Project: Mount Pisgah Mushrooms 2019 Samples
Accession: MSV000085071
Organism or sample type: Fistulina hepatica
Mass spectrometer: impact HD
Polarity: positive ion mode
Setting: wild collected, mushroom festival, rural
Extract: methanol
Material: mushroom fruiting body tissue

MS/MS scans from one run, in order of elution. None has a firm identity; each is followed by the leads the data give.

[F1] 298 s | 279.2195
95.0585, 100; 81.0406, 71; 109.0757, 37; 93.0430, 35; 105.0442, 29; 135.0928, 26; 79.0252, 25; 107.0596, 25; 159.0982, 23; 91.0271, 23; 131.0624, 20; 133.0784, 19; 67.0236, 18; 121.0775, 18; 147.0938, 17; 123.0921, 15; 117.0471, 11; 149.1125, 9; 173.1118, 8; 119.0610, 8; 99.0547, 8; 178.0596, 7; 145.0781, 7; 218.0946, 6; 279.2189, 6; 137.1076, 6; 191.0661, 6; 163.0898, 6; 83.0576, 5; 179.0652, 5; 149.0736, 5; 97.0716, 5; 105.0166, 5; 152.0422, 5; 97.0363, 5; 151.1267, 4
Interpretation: By mass alone: 137.1076 C8H13N2+, 123.0921 C7H11N2+, 109.0757 C6H9N2+. Formula: undetermined. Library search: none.

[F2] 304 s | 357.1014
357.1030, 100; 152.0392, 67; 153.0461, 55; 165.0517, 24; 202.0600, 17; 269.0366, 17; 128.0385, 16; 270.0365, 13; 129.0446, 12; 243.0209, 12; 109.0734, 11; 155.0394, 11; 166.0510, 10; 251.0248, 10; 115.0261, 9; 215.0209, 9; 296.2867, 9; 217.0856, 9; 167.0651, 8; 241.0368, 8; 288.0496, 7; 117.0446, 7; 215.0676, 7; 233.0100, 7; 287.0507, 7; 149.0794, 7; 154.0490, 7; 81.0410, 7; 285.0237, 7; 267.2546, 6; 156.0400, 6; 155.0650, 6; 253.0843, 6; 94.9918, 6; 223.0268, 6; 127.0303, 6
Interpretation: Probably not a sample metabolite as such: iron adduct ion, FeC18H23NO3+. A better scan would help confirm this. Estimated probability 0.78.

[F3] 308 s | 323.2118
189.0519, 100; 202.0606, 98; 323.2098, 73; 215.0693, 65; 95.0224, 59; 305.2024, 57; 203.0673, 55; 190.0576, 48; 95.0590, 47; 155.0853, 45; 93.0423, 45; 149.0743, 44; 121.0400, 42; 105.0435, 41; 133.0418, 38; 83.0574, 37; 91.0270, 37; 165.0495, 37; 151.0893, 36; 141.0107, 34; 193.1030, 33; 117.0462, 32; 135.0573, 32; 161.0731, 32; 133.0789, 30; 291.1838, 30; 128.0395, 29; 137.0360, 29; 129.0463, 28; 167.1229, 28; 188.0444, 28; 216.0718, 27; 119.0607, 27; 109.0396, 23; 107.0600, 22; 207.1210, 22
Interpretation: Neutral losses: CH4O to 291.1838. By mass alone: 155.0853 C12H11+, 119.0607 C7H7N2+, 109.0396 C5H5N2O+, 107.0600 C6H7N2+. Formula: undetermined. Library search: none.

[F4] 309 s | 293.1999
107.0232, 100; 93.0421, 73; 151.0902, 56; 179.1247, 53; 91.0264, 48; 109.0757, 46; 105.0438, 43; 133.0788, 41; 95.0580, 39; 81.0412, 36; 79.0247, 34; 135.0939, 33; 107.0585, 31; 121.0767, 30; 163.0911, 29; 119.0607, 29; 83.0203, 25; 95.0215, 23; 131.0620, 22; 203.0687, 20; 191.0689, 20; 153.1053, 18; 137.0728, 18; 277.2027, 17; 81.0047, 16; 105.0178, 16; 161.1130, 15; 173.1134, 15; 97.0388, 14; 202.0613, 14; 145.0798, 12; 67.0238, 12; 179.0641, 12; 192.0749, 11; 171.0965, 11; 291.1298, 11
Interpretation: By mass alone: 119.0607 C7H7N2+, 109.0757 C6H9N2+. Formula: undetermined. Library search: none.

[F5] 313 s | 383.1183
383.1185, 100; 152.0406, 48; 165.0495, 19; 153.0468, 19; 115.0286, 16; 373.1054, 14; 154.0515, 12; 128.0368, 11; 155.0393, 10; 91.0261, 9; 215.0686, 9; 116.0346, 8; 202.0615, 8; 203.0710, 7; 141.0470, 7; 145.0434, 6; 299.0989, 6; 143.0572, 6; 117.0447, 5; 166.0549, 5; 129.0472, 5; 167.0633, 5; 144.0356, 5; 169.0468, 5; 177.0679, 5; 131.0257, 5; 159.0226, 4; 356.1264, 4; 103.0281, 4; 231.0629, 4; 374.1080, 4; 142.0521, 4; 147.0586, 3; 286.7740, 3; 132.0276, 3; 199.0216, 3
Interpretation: By mass alone: 117.0447 C7H5N2+, 116.0346 C4H6NO3+. Formula: undetermined. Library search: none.

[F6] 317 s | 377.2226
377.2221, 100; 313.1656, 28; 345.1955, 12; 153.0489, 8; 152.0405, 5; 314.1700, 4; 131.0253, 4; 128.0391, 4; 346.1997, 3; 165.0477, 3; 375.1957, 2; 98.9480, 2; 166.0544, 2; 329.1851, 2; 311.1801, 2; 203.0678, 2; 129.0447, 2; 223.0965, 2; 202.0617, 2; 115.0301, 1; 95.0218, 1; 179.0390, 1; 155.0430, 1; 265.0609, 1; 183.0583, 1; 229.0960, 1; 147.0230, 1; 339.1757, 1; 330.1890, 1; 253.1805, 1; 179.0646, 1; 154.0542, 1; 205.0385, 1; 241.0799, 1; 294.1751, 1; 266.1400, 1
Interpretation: Tentative composition C24H29N2O2+.

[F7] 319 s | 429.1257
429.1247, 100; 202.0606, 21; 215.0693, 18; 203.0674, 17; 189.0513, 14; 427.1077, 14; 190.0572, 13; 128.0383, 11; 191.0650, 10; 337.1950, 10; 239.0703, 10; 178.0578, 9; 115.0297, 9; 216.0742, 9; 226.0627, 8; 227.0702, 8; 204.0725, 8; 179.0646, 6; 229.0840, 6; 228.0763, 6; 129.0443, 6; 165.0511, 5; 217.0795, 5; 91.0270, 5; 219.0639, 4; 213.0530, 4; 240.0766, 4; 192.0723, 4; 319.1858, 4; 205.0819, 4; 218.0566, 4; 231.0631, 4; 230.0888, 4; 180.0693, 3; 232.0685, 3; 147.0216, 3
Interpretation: Possibly a dimer of the ion at 215.0693. Tentative formulas, best first: C23H20F3N2OS+ 0.57. Top candidate: [M+H]+ of C23H19F3N2OS. Assuming C23H20F3N2OS+: main product ions: 231.0631 C14H12FS+, 229.0840 C12H12F3O+, 215.0693 C11H13F2S+, 213.0530 C11H8F3O+, 205.0819 C13H11F2+, 191.0650 C7H12FN2OS+, 165.0511 C10H7F2+, 129.0443 C8H5N2+. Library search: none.

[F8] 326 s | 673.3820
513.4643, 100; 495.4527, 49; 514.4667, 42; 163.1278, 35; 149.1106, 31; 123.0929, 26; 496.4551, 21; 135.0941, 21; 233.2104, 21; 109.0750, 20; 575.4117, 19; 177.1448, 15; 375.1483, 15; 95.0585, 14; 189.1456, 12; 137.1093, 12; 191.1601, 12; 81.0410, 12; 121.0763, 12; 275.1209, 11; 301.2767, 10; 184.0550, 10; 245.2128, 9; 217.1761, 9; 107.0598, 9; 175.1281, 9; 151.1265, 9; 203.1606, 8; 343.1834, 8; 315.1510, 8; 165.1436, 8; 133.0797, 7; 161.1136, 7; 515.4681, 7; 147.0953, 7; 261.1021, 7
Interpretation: By mass alone: 121.0763 C7H9N2+, 107.0598 C6H7N2+. Formula: undetermined. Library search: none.
